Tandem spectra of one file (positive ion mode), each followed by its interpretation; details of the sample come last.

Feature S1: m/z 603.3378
strong (>30%): 415.234 [C21H35O8+] 227.128 [C12H19O4+] 125.095 [C8H13O+] 397.222 [C21H33O7+] 416.241 [C21H36O8+•] 585.325 [C30H49O11+ (H2O lost)] 97.101 [C7H13+]
medium (5-30%): 567.319 [C30H47O10+ (2 H2O lost)] 171.101 [C9H15O3+] 153.090 [C9H13O2+] 189.114 586.335 [C30H50O11+•] 398.226 107.084 [C8H11+] 379.210 [C21H31O6+] 365.136 228.132 83.085 [C6H11+]
Result: Tentative composition C30H51O12+. It comes off at 266 s.

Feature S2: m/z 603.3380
strong (>30%): 227.128 [C12H19O4+] 415.234 [C21H35O8+] 397.224 [C21H33O7+] 125.096 [C8H13O+] 585.328 [C30H49O11+ (H2O lost)] 97.100 [C7H13+]
medium (5-30%): 153.090 [C9H13O2+] 398.230 171.102 [C9H15O3+] 567.317 [C30H47O10+ (2 H2O lost)] 189.112 [C9H17O4+] 416.238 549.303 [C30H45O9+ (3 H2O lost)] 83.085 [C6H11+] 379.206 568.316 245.142 228.134
Result: Tentative composition C30H51O12+. It comes off at 266 s.

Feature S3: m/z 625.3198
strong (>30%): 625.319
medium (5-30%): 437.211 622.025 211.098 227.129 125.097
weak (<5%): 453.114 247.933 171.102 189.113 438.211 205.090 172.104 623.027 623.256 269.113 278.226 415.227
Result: Tentative composition C30H50NaO12+. A better scan would help confirm this. It comes off at 266 s.

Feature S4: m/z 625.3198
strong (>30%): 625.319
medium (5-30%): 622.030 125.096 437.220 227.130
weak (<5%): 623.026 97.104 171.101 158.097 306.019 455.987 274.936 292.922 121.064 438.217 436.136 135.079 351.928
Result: Tentative composition C30H50NaO12+. A better scan would help confirm this. It comes off at 267 s.

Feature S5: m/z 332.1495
strong (>30%): 149.060 [C9H9O2+] 150.063
medium (5-30%): 105.032 [C7H5O+] 277.224 159.033
weak (<5%): 121.103 295.230 77.036 95.087 131.007 135.007 238.219 284.165 170.110 216.145 225.758 120.999 284.041
Result: Tentative composition C18H22NO5+. (p = 0.83). It comes off at 268 s.

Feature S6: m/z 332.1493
strong (>30%): 149.059 [C9H9O2+]
medium (5-30%): 105.034 [C7H5O+]
weak (<5%): 150.065 219.089 81.067 91.055 311.064 213.172 295.227 174.123 83.050 163.074 257.196 147.986 303.045 105.067 170.106 121.107
Result: Composition C18H22NO5+; not identified further. A better scan would help confirm this. (p = 0.95). It comes off at 268 s.

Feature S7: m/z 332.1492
strong (>30%): 149.059 [C9H9O2+] 105.033 [C7H5O+]
medium (5-30%): 150.063 277.215 99.077 130.068 330.170 95.084 119.090 278.221 249.059 232.218 101.061 155.070 [C8H11O3+] 222.003 332.154 247.083 77.037
Result: Tentative composition C18H22NO5+. (p = 0.85). It comes off at 269 s.

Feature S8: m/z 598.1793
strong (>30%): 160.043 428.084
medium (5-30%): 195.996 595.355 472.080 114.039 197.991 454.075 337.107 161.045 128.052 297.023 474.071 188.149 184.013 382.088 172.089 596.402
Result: No confident formula. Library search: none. It comes off at 271 s.

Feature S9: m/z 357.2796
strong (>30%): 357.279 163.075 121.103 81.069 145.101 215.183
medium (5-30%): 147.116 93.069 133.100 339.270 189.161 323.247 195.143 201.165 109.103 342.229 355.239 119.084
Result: Composition C24H37O2+; not identified further. It comes off at 271 s.

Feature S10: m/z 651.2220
strong (>30%): 337.108
medium (5-30%): 338.109 335.219 649.345 336.213 95.084 149.064 287.136 [C10H23O9+] 163.079 123.042 [C5H8NaO2+] 443.114 [C26H19O7+] 526.598
weak (<5%): 178.949 315.001 369.042 493.235 199.158 369.145 [C23H22NaO3+]
Result: Tentative composition C36H36NaO10+. A better scan would help confirm this. (p = 0.75). It comes off at 271 s.

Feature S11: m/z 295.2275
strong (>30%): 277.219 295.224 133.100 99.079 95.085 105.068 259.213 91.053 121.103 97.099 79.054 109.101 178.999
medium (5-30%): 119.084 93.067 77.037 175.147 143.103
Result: Composition C18H31O3+; not identified further. It comes off at 273 s.

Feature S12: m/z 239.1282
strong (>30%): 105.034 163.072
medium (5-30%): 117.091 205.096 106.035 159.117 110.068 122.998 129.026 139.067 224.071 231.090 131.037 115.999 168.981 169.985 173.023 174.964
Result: Ion C13H19O4+, likely [M+H]+ of C13H18O4; structure open. Some main peaks are unassigned, so the spectrum may be mixed. It comes off at 275 s.

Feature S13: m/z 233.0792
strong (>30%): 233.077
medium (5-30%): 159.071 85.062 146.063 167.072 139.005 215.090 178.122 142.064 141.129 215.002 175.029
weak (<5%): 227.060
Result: Tentative composition C11H14NaO4+. A better scan would help confirm this. It comes off at 287 s.

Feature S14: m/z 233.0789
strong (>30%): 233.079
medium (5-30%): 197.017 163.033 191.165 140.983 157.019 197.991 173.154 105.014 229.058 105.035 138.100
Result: Tentative composition C11H14NaO4+. A better scan would help confirm this. Some main peaks are unassigned, so the spectrum may be mixed. It comes off at 288 s.

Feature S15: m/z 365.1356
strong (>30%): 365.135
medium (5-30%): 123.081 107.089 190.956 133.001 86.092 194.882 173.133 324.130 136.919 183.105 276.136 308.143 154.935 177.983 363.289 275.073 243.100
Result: Tentative composition C20H22NaO5+. A better scan would help confirm this. It comes off at 288 s.

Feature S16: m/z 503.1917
strong (>30%): 149.060 [C9H9O2+] 105.032
medium (5-30%): 193.089 150.061 165.089 163.076 [C10H11O2+] 373.038 332.247 421.184 [C22H29O8+ (C4H2O2 lost)] 455.104 306.274 131.020 501.290 262.111 337.139 275.177 [C21H23+] 264.267
weak (<5%): 483.374
Result: Ion C26H31O10+, likely [M+H]+ of C26H30O10; structure open. A better scan would help confirm this. (p = 0.92). It comes off at 291 s.
Candidates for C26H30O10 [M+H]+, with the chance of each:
O=C(CCC(=O)OCCOCCOC(=O)c1ccccc1)OCCOCCOC(=O)c1ccccc1 (in silico): 0.20
something else: 0.80

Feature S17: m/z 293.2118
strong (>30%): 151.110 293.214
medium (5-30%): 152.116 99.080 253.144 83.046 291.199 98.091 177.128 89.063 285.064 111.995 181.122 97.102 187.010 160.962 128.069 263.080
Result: Small ions: 97.102 C7H13+. No confident formula. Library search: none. It comes off at 295 s.

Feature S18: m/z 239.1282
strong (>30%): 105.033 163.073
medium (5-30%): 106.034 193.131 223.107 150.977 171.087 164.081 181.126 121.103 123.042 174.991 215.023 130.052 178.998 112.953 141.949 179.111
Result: Composition C13H19O4+; not identified further. A better scan would help confirm this. Some main peaks are unassigned, so the spectrum may be mixed. It comes off at 296 s.

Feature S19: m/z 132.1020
strong (>30%): 86.097 [C5H12N+ (CH2O2 lost)] 132.103 [C6H14NO2+ (precursor)]
medium (5-30%): 113.964 90.900 83.996 81.044
weak (<5%): 95.014
Result: Tentatively Leucine, CC(C)CC(N)C(=O)O or a related isomer (C6H13NO2, [M+H]+). (p = 0.59). It comes off at 297 s.
Candidates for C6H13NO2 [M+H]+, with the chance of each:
Leucine, CC(C)CC(N)C(=O)O: 0.59
Isoleucine, CCC(C)C(N)C(=O)O: 0.06
something else: 0.35

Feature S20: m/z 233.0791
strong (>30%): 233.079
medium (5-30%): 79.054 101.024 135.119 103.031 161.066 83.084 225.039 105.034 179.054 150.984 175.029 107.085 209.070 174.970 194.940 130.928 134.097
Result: Tentative composition C11H14NaO4+. A better scan would help confirm this. It comes off at 298 s.

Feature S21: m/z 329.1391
strong (>30%): 149.060 [C9H9O2+] 119.048 [C8H7O+] 163.075 [C10H11O2+] 105.033 [C7H5O+]
medium (5-30%): 91.054 [C7H7+] 109.103
weak (<5%): 120.050 270.282 155.103 230.142 150.058 157.018 269.138 160.993 164.081 215.023 295.052 157.101
Result: [M+H]+ of C19H20O5; best candidate, uncertain: 2-(2-benzoyloxyethoxy)ethyl 4-methylbenzoate, Cc1ccc(C(=O)OCCOCCOC(=O)c2ccccc2)cc1. Class: Benzene and substituted derivatives. (p = 0.58). It comes off at 299 s.
Candidates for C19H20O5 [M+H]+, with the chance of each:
2-(2-benzoyloxyethoxy)ethyl 4-methylbenzoate, Cc1ccc(C(=O)OCCOCCOC(=O)c2ccccc2)cc1: 0.58
something else: 0.42

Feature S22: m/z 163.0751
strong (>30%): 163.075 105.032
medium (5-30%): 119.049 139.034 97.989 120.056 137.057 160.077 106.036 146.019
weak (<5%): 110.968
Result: Composition C10H11O2+; not identified further. A better scan would help confirm this. It comes off at 299 s.

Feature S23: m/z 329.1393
strong (>30%): 149.060 [C9H9O2+] 163.077 [C10H11O2+] 119.050 [C8H7O+] 105.033 [C7H5O+]
medium (5-30%): 91.053 [C7H7+] 164.078
weak (<5%): 119.029 124.050 153.057 263.073 226.195 150.065 311.231 77.036 327.134 109.098 286.073 164.025
Result: [M+H]+ of C19H20O5; best candidate, uncertain: 2-(2-benzoyloxyethoxy)ethyl 4-methylbenzoate, Cc1ccc(C(=O)OCCOCCOC(=O)c2ccccc2)cc1. Class: Benzene and substituted derivatives. (p = 0.59). It comes off at 301 s.
Candidates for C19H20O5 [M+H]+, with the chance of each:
2-(2-benzoyloxyethoxy)ethyl 4-methylbenzoate, Cc1ccc(C(=O)OCCOCCOC(=O)c2ccccc2)cc1: 0.59
something else: 0.41

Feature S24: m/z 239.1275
strong (>30%): 163.076 [C10H11O2+ (C3H8O2 lost)] 105.033 [C7H5O+]
medium (5-30%): 134.103 164.085 165.091 [C10H13O2+ (C3H6O2 lost)] 118.016 149.059 [C9H9O2+ (C4H10O2 lost)] 162.094 181.078 126.014 179.974 223.166 192.999 106.035 196.998 203.181 239.124
Result: Ion C13H19O4+, likely [M+H]+ of C13H18O4; structure open. A better scan would help confirm this. (p = 0.92). It comes off at 301 s.
Candidates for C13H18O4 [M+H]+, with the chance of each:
1-(2-hydroxypropoxy)propan-2-yl benzoate, CC(O)COCC(C)OC(=O)c1ccccc1: 0.30
3-(3-hydroxypropoxy)propyl benzoate, O=C(OCCCOCCCO)c1ccccc1: 0.11
2-(2-hydroxypropoxy)propyl benzoate, CC(O)COC(C)COC(=O)c1ccccc1: 0.05
1-(1-hydroxypropan-2-yloxy)propan-2-yl benzoate, CC(CO)OCC(C)OC(=O)c1ccccc1: 0.05
2-(1-hydroxypropan-2-yloxy)propyl benzoate, CC(CO)OC(C)COC(=O)c1ccccc1: 0.03
something else: 0.46

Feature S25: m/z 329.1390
strong (>30%): 149.060 [C9H9O2+] 163.076 [C10H11O2+]
medium (5-30%): 119.049 [C8H7O+] 105.033 [C7H5O+]
weak (<5%): 164.082 269.145 294.241 305.029 209.135 228.135 293.218 81.069 145.100 299.121 179.078 112.921 300.166 99.078
Result: [M+H]+ of C19H20O5; best candidate, uncertain: 2-(2-benzoyloxyethoxy)ethyl 4-methylbenzoate, Cc1ccc(C(=O)OCCOCCOC(=O)c2ccccc2)cc1. (p = 0.57). It comes off at 302 s.
Candidates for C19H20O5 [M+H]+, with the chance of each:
2-(2-benzoyloxyethoxy)ethyl 4-methylbenzoate, Cc1ccc(C(=O)OCCOCCOC(=O)c2ccccc2)cc1: 0.57
something else: 0.43

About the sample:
Source: Homo sapiens
MS platform: maXis
Study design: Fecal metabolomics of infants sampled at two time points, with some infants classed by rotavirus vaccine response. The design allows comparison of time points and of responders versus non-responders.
Extract: ethanol extraction
Recent antibiotic use: <1 month
Material: stool
Title: CMI - UVA Fecal Metabolomics 10.11.2018
Tags: CMI, GNPS, Fecal, Metabolomics
